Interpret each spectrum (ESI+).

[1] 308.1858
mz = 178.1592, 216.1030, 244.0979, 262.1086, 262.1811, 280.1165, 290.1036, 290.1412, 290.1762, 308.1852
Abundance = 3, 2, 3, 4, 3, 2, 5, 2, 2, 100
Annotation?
C17H26NO4+; most likely C17H25NO4 as [M+H]+. No structure assigned. (p = 0.81). Eluted at 2.1 min.
Fragment ions: 178.1592 = C12H20N+; 262.1811 = C16H24NO2+; 290.1762 = C17H24NO3+; 308.1852 = C17H26NO4+ (precursor)

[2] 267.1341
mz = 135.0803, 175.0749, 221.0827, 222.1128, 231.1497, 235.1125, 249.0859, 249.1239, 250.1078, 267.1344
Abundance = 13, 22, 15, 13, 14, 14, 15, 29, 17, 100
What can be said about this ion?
Ion formula probably C13H19N2O4+. (p = 0.82). Eluted at 2.1 min.
Fragment ions: 135.0803 = C9H11O+; 222.1128 = C12H16NO3+; 249.1239 = C13H17N2O3+; 250.1078 = C13H16NO4+; 267.1344 = C13H19N2O4+ (precursor)

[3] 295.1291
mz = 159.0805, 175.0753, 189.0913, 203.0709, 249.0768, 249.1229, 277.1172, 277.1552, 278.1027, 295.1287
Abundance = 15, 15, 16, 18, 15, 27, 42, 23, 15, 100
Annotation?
Ion formula probably C14H19N2O5+. (p = 0.87). Eluted at 2.2 min.
Fragment ions: 159.0805 = C11H11O+; 175.0753 = C11H11O2+; 189.0913 = C12H13O2+; 203.0709 = C12H11O3+; 249.0768 = C13H13O5+; 278.1027 = C14H16NO5+; 295.1287 = C14H19N2O5+ (precursor)

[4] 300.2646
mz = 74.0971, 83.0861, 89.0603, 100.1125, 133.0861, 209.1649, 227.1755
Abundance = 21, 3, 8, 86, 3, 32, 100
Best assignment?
Candidate ion formulas, none certain: C16H34N3O2+, score 0.82. The first would be C16H33N3O2 as [M+H]+. If C16H34N3O2+: fragment formulas: 227.1755 C12H23N2O2+, 100.1125 C6H14N+, 74.0971 C4H12N+. Eluted at 2.2 min.

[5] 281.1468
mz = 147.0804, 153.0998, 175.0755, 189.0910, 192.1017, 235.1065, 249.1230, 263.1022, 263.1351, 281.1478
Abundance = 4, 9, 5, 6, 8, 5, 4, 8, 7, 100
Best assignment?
C12H22N2NaO4+; most likely C12H22N2O4 as [M+Na]+. No structure assigned. A better scan would help confirm this. (p = 0.72). Eluted at 2.2 min.
Fragment ions: 147.0804 = C10H11O+; 153.0998 = C6H14N2NaO+; 175.0755 = C11H11O2+; 189.0910 = C12H13O2+; 192.1017 = C11H14NO2+; 235.1065 = C10H16N2NaO3+; 281.1478 = C12H22N2NaO4+ (precursor)

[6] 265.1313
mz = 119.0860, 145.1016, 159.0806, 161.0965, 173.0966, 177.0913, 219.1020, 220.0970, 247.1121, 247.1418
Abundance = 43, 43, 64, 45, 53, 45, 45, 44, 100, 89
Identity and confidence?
Ion formula C12H22KN2O2+; adduct and structure open. Another ion of the same compound would help confirm this. (p = 0.92). Eluted at 2.2 min.
Fragment ions: 119.0860 = C9H11+; 145.1016 = C11H13+; 161.0965 = C11H13O+

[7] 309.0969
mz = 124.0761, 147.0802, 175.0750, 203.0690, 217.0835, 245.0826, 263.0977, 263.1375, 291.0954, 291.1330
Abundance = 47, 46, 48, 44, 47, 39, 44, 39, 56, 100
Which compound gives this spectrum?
C15H17O7+; most likely C15H16O7 as [M+H]+. No structure assigned. Eluted at 2.3 min.

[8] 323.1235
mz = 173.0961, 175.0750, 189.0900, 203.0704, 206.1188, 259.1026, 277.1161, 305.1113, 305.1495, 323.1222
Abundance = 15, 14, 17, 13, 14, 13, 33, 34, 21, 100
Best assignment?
Unknown. Eluted at 2.3 min.

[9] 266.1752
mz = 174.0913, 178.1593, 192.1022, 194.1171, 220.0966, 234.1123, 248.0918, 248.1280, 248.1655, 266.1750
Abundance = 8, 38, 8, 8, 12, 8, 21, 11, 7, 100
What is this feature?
Ion formula C15H24NO3+; adduct and structure open. Eluted at 2.3 min.

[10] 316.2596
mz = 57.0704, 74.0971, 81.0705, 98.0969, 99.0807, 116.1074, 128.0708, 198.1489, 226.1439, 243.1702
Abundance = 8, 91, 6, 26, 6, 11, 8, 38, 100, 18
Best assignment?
Ion formula probably C16H34N3O3+. Another ion of the same compound would help confirm this. (p = 0.59). Eluted at 2.3 min.
Fragment ions: 57.0704 = C4H9+; 74.0971 = C4H12N+; 81.0705 = C6H9+; 98.0969 = C6H12N+; 99.0807 = C6H11O+; 116.1074 = C6H14NO+; 128.0708 = C6H10NO2+; 198.1489 = C11H20NO2+; 243.1702 = C12H23N2O3+

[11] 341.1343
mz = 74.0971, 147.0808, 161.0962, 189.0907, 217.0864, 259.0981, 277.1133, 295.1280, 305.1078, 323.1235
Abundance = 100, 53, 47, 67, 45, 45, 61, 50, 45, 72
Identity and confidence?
Reads as calcium adduct ion (CaC9H25N4O7+). (p = 0.51). Eluted at 2.3 min.

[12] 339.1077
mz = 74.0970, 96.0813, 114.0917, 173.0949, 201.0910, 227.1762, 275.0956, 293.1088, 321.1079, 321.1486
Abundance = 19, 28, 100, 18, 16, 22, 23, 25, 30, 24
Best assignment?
Ion formula C16H19O8+; adduct and structure open. A better scan would help confirm this. Eluted at 2.3 min.

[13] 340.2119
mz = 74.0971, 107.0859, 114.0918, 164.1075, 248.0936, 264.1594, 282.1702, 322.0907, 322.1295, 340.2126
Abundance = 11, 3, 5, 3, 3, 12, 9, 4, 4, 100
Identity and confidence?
Ion formula probably C18H30NO5+. (p = 0.76). Eluted at 2.3 min.
Fragment ions: 74.0971 = C4H12N+; 107.0859 = C8H11+; 114.0918 = C6H12NO+; 164.1075 = C10H14NO+; 264.1594 = C15H22NO3+; 282.1702 = C15H24NO4+; 340.2126 = C18H30NO5+ (precursor)

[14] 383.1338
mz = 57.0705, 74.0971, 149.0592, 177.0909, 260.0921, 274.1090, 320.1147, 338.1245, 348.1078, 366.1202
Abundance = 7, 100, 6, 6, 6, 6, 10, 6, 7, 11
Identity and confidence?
Ion formula C18H23O9+; adduct and structure open. A better scan would help confirm this. Much of the strong signal is not assigned to this ion. Eluted at 2.3 min.

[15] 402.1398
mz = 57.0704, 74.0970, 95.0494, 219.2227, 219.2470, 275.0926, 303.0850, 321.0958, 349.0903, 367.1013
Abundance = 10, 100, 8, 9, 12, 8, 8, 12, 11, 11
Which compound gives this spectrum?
Ion formula probably C17H24NO10+. Another ion of the same compound would help confirm this. (p = 0.71). Eluted at 2.3 min.
Fragment ions: 57.0704 = C4H9+; 74.0970 = C4H12N+; 95.0494 = C6H7O+; 275.0926 = C15H15O5+

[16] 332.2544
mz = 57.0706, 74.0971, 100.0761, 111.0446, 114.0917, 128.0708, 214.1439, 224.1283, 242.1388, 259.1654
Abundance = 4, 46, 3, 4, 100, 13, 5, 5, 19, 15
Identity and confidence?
Ion formula probably C16H34N3O4+. (p = 0.61). Eluted at 2.3 min.
Fragment ions: 57.0706 = C4H9+; 74.0971 = C4H12N+; 114.0917 = C6H12NO+; 128.0708 = C6H10NO2+; 214.1439 = C11H20NO3+; 259.1654 = C12H23N2O4+

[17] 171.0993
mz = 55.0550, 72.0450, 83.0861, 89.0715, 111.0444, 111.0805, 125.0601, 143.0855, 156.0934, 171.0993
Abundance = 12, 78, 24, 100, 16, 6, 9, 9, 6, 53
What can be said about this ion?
Fragments with one fitting formula: 125.0601 C7H9O2+, 111.0444 C6H7O2+. Eluted at 2.4 min.

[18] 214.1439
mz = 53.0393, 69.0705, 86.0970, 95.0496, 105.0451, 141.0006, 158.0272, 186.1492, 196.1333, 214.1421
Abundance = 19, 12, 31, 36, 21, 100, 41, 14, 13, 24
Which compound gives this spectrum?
Ion formula C11H20NO3+; adduct and structure open. Eluted at 2.4 min.

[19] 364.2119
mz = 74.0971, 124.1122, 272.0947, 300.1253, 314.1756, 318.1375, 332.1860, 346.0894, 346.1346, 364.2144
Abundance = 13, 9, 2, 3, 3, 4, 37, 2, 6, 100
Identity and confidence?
Ion formula probably C20H30NO5+. (p = 0.75). Eluted at 2.4 min.
Fragment ions: 74.0971 = C4H12N+; 124.1122 = C8H14N+; 314.1756 = C19H24NO3+; 332.1860 = C19H26NO4+; 364.2144 = C20H30NO5+ (precursor)

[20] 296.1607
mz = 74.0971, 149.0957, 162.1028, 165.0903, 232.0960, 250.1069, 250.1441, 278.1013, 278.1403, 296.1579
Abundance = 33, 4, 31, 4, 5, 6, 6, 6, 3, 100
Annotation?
Candidate ion formulas, none certain: C14H22N3O4+, score 0.21. Fragments with one fitting formula: 162.1028 C9H12N3+, 74.0971 C4H12N+. Eluted at 2.4 min.

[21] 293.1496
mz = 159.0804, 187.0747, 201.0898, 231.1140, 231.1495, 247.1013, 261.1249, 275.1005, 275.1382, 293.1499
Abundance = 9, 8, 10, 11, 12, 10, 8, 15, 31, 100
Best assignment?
Ion formula C15H21N2O4+; adduct and structure open. A better scan would help confirm this. (p = 0.91). Eluted at 2.4 min.
Fragment ions: 159.0804 = C11H11O+; 231.1140 = C13H15N2O2+; 231.1495 = C14H19N2O+; 261.1249 = C14H17N2O3+; 293.1499 = C15H21N2O4+ (precursor)

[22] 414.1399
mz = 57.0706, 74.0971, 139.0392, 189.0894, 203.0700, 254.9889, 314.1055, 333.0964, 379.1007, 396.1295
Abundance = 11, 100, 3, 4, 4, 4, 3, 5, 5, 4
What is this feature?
Candidate ion formulas, none certain: C18H23F2N3O4P+, score 0.67. The first would be C18H22F2N3O4P as [M+H]+. If C18H23F2N3O4P+: assigned ions: 74.0971 C4H12N+, 57.0706 C4H9+. Eluted at 2.4 min.

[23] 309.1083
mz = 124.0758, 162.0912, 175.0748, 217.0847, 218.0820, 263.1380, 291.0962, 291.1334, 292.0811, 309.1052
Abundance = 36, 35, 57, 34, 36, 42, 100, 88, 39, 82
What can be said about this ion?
Ion formula probably C14H17N2O6+. A better scan would help confirm this. Eluted at 2.4 min.

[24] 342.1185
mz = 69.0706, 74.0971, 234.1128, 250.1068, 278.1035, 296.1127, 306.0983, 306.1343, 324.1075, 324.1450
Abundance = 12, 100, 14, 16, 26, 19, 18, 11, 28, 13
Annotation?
C15H20NO8+; most likely C15H19NO8 as [M+H]+. No structure assigned. (p = 0.84). Eluted at 2.4 min.
Fragment ions: 69.0706 = C5H9+; 74.0971 = C4H12N+; 234.1128 = C13H16NO3+; 278.1035 = C14H16NO5+; 306.0983 = C15H16NO6+

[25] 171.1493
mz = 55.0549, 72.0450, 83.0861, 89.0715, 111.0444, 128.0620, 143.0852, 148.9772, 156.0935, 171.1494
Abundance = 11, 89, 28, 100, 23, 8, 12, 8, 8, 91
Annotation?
[M+H]+ of C9H18N2O; best candidate, uncertain: 3-Cyclohexyl-1,1-dimethylurea, CN(C)C(=O)NC1CCCCC1. (p = 0.63). Eluted at 2.4 min.
Fragment ions: 55.0549 = C4H7+; 72.0450 = C3H6NO+; 83.0861 = C6H11+; 89.0715 = C3H9N2O+; 171.1494 = C9H19N2O+ (precursor)
Candidates for C9H18N2O [M+H]+, with the chance of each: 3-Cyclohexyl-1,1-dimethylurea, CN(C)C(=O)NC1CCCCC1 (63%); other (37%)

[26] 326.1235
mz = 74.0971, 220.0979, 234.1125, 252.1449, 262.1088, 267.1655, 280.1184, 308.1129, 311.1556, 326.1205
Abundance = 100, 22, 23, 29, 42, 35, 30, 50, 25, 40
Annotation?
C15H20NO7+; most likely C15H19NO7 as [M+H]+. No structure assigned. (p = 0.88). Eluted at 2.5 min.
Fragment ions: 74.0971 = C4H12N+; 220.0979 = C12H14NO3+; 234.1125 = C13H16NO3+; 262.1088 = C14H16NO4+; 280.1184 = C14H18NO5+; 308.1129 = C15H18NO6+

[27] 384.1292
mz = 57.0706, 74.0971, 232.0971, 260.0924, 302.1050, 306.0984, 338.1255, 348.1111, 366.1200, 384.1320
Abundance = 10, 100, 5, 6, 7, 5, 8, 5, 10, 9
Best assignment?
Ion formula probably C17H22NO9+. A better scan would help confirm this. (p = 0.87). Eluted at 2.5 min.
Fragment ions: 57.0706 = C4H9+; 74.0971 = C4H12N+; 232.0971 = C13H14NO3+; 260.0924 = C14H14NO4+; 306.0984 = C15H16NO6+; 338.1255 = C16H20NO7+; 366.1200 = C17H20NO8+; 384.1320 = C17H22NO9+ (precursor)

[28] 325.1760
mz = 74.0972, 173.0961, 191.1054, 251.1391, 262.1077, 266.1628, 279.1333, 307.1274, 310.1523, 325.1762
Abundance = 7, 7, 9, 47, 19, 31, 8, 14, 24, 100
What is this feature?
Reads as calcium adduct ion (CaC10H29N4O5+). (p = 0.70). Eluted at 2.5 min.

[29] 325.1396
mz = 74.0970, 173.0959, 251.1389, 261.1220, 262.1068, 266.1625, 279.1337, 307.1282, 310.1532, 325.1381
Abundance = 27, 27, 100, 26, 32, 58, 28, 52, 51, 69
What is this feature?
Ion formula probably C15H21N2O6+. (p = 0.59). Eluted at 2.5 min.
Fragment ions: 74.0970 = C4H12N+; 173.0959 = C12H13O+; 251.1389 = C13H19N2O3+; 325.1381 = C15H21N2O6+ (precursor)

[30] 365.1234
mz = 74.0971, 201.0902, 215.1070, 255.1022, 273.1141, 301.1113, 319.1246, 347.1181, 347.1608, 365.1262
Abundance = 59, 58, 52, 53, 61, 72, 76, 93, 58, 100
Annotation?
C18H21O8+; most likely C18H20O8 as [M+H]+. No structure assigned. (p = 0.82). Eluted at 2.5 min.
Fragment ions: 215.1070 = C14H15O2+; 255.1022 = C16H15O3+; 365.1262 = C18H21O8+ (precursor)

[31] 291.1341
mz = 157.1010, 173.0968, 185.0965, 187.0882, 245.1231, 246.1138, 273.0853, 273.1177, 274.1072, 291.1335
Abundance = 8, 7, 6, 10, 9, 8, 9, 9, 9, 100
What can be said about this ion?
Ion formula probably C15H19N2O4+. (p = 0.82). Eluted at 2.5 min.
Fragment ions: 157.1010 = C12H13+; 173.0968 = C12H13O+; 185.0965 = C13H13O+; 246.1138 = C14H16NO3+; 291.1335 = C15H19N2O4+ (precursor)

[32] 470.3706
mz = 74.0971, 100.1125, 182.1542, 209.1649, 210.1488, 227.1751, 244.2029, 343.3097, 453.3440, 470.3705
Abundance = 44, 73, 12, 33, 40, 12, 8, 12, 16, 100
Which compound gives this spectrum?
C24H48N5O4+; most likely C24H47N5O4 as [M+H]+. No structure assigned. (p = 0.87). Eluted at 2.5 min.
Fragment ions: 74.0971 = C4H12N+; 100.1125 = C6H14N+; 182.1542 = C11H20NO+; 209.1649 = C12H21N2O+; 210.1488 = C12H20NO2+; 244.2029 = C12H26N3O2+; 453.3440 = C24H45N4O4+; 470.3705 = C24H48N5O4+ (precursor)

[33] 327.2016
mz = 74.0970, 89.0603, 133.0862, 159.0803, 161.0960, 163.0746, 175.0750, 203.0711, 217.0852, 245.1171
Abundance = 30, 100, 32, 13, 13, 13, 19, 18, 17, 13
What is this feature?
[M+H]+ of C14H30O8; best candidate, uncertain: heptaethylene glycol, OCCOCCOCCOCCOCCOCCOCCO. (p = 0.61). Eluted at 2.6 min.
Fragment ions: 89.0603 = C4H9O2+; 133.0862 = C6H13O3+; 159.0803 = C11H11O+; 161.0960 = C11H13O+; 175.0750 = C11H11O2+
Candidates for C14H30O8 [M+H]+, with the chance of each: heptaethylene glycol, OCCOCCOCCOCCOCCOCCOCCO (61%); other (39%)

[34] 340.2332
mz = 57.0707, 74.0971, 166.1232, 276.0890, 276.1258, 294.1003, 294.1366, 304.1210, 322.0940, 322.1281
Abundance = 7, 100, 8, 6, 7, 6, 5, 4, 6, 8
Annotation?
Fragments with one fitting formula: 74.0971 C4H12N+. Eluted at 2.6 min.

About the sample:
Source given for the study: environmental samples
Acquired on: Q Exactive HF
Preparation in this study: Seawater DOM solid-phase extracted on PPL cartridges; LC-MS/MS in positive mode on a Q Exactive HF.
Setting: incubation experiment E3
Method: LC-MS/MS positive mode, Q Exactive HF
Extract: PPL solid-phase extraction
Material: seawater dissolved organic matter
Dataset: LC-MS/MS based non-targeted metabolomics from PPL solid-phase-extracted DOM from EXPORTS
